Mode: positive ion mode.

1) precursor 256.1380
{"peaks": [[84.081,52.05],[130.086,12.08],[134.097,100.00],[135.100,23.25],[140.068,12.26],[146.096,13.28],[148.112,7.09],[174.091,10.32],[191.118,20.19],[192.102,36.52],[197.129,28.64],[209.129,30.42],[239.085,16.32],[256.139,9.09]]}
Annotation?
Small ions: 148.112 C10H14N+, 134.097 C9H12N+, 130.086 C6H12NO2+, 84.081 C5H10N+. tR 0.9 min.

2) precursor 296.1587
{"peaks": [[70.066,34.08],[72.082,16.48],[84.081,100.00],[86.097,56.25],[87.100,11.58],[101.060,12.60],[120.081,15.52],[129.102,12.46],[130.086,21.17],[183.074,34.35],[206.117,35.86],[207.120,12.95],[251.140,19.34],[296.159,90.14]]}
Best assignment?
Small ions: 129.102 C6H13N2O+, 101.060 C5H9O2+, 86.097 C5H12N+, 84.081 C5H10N+, 72.082 C4H10N+, 70.066 C4H8N+. tR 0.9 min.

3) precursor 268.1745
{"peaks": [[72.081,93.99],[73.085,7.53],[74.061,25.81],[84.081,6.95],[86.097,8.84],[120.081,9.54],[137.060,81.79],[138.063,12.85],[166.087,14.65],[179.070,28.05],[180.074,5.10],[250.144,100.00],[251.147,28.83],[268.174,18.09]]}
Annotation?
Small ions: 120.081 C8H10N+, 86.097 C5H12N+, 84.081 C5H10N+, 74.061 C3H8NO+, 72.081 C4H10N+. tR 0.9 min.

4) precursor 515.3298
{"peaks": [[70.066,40.14,"C4H8N+"],[72.082,38.55,"C4H10N+"],[84.082,34.86,"C5H10N+"],[86.097,100.00,"C5H12N+"],[116.071,15.26,"C5H10NO2+"],[129.102,23.16,"C6H13N2O+"],[130.086,12.16,"C6H12NO2+"],[131.118,19.98,"C6H15N2O+"],[158.093,25.83,"C6H12N3O2+"],[175.119,51.61,"C6H15N4O2+"],[228.134,12.39,"C10H18N3O3+"],[242.150,20.96,"C11H20N3O3+"],[257.160,12.45],[515.331,99.41,"precursor"]]}
What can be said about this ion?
Tentative composition C22H43N8O6+. tR 0.6 min.

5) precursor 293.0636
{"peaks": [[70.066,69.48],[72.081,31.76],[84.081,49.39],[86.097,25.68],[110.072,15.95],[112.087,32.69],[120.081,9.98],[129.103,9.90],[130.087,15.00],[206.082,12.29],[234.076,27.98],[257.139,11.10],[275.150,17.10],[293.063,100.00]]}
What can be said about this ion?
Small ions: 130.087 C6H12NO2+, 129.103 C6H13N2O+, 110.072 C5H8N3+, 86.097 C5H12N+, 84.081 C5H10N+, 72.081 C4H10N+, 70.066 C4H8N+. tR 0.7 min.

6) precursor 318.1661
{"peaks": [[70.066,37.65,"C4H8N+"],[72.082,12.34,"C4H10N+"],[84.045,17.14,"C4H6NO+"],[84.081,52.44,"C5H10N+"],[86.097,100.00,"C5H12N+"],[116.071,13.22,"C5H10NO2+"],[132.102,41.72,"C6H14NO2+"],[141.066,25.39,"C6H9N2O2+"],[143.118,15.60,"C7H15N2O+"],[159.077,39.48,"C6H11N2O3+"],[187.071,17.43,"C7H11N2O4+"],[201.123,33.52,"C9H17N2O3+"],[211.086,37.33],[301.119,45.43]]}
Best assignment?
C13H24N3O6+; most likely C13H23N3O6 as [M+H]+. No structure assigned. A better scan would help confirm this. tR 0.8 min.
Structure candidates for C13H23N3O6 [M+H]+, most likely first: Gly-Glu-Leu, CC(C)CC(NC(=O)C(CCC(=O)O)NC(=O)CN)C(=O)O 0.24; Gly-Glu-Ile, CCC(C)C(NC(=O)C(CCC(=O)O)NC(=O)CN)C(=O)O 0.07; not listed 0.69

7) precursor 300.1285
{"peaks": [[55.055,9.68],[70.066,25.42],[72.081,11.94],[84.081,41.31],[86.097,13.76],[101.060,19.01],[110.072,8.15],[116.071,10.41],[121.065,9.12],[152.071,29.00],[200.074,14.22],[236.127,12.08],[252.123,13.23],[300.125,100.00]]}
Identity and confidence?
Formula candidates: C10H22NO9+ 0.52. Assuming C10H22NO9+: assigned ions: 152.071 C8H10NO2+, 121.065 C8H9O+, 101.060 C5H9O2+, 55.055 C4H7+. tR 0.5 min.

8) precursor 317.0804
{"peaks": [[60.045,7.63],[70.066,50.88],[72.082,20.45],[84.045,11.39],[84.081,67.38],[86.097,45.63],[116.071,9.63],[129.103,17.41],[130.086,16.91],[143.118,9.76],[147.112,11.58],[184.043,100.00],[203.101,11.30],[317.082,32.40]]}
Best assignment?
Formula candidates: C12H17N2O6S+ 0.27. Small ions: 143.118 C7H15N2O+, 130.086 C6H12NO2+, 129.103 C6H13N2O+, 116.071 C5H10NO2+, 86.097 C5H12N+, 84.081 C5H10N+, 84.045 C4H6NO+, 72.082 C4H10N+, 70.066 C4H8N+, 60.045 C2H6NO+. tR 0.6 min.

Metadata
Organism or sample type: Rattus norvegicus
Acquired on: Q Exactive
Extract: methanol-water methanol-water (1:1)
Latitude and longitude as deposited: 42.06 N, 87.67 W
Material: feces
Strain: Sprague Dawley
Time: time point 1
Treatment: prebiotic diet (GOS and polydextrose)
Method: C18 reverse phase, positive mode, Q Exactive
Project: ONR Primary - Stool and Plasma
